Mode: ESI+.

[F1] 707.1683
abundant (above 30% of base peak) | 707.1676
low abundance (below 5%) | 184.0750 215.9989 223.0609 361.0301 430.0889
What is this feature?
Reads as siloxane background ion. This scan alone may not settle the call. Retention 10.0 min.

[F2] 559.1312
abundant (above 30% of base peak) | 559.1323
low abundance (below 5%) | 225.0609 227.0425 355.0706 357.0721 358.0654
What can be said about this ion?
Reads as siloxane background ion. This scan alone may not settle the call. Retention 8.9 min.

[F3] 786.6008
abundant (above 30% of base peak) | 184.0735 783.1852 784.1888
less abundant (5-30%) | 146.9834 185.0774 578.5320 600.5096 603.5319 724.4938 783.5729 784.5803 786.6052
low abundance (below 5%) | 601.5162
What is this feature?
Ion formula C44H85NO8P+; adduct and structure open. Retention 10.5 min.

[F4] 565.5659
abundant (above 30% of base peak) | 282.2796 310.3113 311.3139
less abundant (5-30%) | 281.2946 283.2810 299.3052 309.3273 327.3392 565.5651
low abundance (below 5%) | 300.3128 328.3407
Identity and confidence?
[M+H]+ of C36H72N2O2; a weak lead is N-[2-(hexadecanoylamino)ethyl]octadecanamide, CCCCCCCCCCCCCCCCCC(=O)NCCNC(=O)CCCCCCCCCCCCCCC or something close to it. Likely class: Fatty Acyls. Retention 10.1 min.
Possible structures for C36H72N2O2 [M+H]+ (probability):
- N-[2-(hexadecanoylamino)ethyl]octadecanamide, CCCCCCCCCCCCCCCCCC(=O)NCCNC(=O)CCCCCCCCCCCCCCC: 43%
- other: 57%
Peak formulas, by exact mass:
- 281.2946: C18H37N2+
- 282.2796: C18H36NO+
- 299.3052: C18H39N2O+
- 309.3273: C20H41N2+
- 310.3113: C20H40NO+
- 565.5651: C36H73N2O2+ (precursor)

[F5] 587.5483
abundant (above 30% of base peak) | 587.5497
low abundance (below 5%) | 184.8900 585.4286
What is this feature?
Ion formula C36H72N2NaO2+; adduct and structure open. Another ion of the same compound would help confirm this. Retention 10.1 min.

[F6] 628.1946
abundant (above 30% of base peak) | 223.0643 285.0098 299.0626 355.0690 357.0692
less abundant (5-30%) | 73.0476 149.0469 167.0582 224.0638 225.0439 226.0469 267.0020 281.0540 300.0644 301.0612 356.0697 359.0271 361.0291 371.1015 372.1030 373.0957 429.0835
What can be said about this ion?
Reads as siloxane background ion. Retention 9.5 min.

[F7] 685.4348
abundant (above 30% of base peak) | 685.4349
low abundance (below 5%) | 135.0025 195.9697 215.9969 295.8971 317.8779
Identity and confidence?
Ion formula C42H63NaO4P+; adduct and structure open. Another ion of the same compound would help confirm this. Retention 11.7 min.

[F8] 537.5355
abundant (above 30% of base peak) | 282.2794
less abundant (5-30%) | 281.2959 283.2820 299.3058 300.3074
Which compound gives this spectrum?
[M+H]+ of C34H68N2O2; a weak lead is N-[2-(hexadecanoylamino)ethyl]hexadecanamide, CCCCCCCCCCCCCCCC(=O)NCCNC(=O)CCCCCCCCCCCCCCC or something close to it. Likely class: Fatty Acyls. Retention 11.9 min.
Possible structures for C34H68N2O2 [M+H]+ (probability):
- N-[2-(hexadecanoylamino)ethyl]hexadecanamide, CCCCCCCCCCCCCCCC(=O)NCCNC(=O)CCCCCCCCCCCCCCC: 68%
- other: 32%
Peak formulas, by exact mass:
- 281.2959: C18H37N2+
- 282.2794: C18H36NO+
- 299.3058: C18H39N2O+

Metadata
MS platform: maXis
Method: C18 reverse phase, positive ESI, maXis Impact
Run type: blank
Project: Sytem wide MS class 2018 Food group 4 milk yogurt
Tags: yogurt, milk, food, GFOP
